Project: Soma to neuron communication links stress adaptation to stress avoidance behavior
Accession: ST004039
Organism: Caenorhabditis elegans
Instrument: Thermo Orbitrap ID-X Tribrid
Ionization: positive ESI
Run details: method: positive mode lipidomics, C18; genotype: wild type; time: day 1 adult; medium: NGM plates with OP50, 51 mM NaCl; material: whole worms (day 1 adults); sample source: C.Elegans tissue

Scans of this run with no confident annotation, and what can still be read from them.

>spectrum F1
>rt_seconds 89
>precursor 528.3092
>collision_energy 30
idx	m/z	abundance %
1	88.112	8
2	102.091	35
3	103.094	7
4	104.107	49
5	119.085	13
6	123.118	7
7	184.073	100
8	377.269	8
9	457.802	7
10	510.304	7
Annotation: Small ions: 119.085 C9H11+, 104.107 C5H14NO+, 102.091 C5H12NO+, 88.112 C5H14N+. Often a marker: 104.107 (choline); isomers are possible. Tentative formulas, best first: C27H47NO7P+ (64% of fragment height). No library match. The spectrum may be mixed.

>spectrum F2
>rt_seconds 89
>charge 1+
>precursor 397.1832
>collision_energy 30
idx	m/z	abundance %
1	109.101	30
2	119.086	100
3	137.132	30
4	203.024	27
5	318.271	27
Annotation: Tentative composition C18H30NaO8+. This ion alone may not settle the call. The spectrum may be mixed.
Peaks:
- 109.101 C8H13+
- 119.086 C9H11+
- 137.132 C10H17+

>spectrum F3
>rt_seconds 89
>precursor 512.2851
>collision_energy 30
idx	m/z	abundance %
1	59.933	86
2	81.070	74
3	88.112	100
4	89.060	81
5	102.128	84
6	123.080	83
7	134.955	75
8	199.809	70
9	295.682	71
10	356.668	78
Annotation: Tentative composition C26H42NO9+. A better scan would help confirm this.
Peaks:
- 81.070 C6H9+
- 89.060 C4H9O2+
- 123.080 C8H11O+
